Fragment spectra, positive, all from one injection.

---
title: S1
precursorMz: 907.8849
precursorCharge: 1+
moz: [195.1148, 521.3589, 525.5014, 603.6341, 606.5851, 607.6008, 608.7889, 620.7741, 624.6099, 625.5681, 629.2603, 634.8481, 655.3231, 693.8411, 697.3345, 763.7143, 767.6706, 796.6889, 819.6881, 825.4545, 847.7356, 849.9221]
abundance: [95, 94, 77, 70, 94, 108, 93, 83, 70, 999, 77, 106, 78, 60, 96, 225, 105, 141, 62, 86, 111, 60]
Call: Tentative composition C57H115N2O5+. This ion alone may not settle the call. It comes off at 30.1 min.
Fragment ions: m/z 606.5851 C39H76NO3+; m/z 525.5014 C32H65N2O3+; m/z 195.1148 C10H15N2O2+

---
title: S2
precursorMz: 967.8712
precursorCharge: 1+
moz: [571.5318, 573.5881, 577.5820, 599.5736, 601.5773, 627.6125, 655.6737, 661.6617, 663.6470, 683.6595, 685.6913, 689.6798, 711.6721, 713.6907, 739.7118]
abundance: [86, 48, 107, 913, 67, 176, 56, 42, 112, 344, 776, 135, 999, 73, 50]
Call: Ion formula C61H116NaO6+; adduct and structure open. This ion alone may not settle the call. It comes off at 30.1 min.

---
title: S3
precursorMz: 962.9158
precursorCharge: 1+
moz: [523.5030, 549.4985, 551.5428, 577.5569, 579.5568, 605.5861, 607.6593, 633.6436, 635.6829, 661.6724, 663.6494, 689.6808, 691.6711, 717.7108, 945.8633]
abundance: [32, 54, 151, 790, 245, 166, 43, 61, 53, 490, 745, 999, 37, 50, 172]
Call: Ion formula C61H120NO6+; adduct and structure open. This scan alone may not settle the call. It comes off at 30.0 min.

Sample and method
Species: Homo sapiens
Mass spectrometer: LTQ Orbitrap Velos
Preparation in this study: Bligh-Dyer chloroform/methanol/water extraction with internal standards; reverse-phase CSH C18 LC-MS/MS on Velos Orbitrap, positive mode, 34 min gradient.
Strain: HEK293T
Material: cells
Time: 48 h
Treatment: viral protein NSP8 plasmid
Data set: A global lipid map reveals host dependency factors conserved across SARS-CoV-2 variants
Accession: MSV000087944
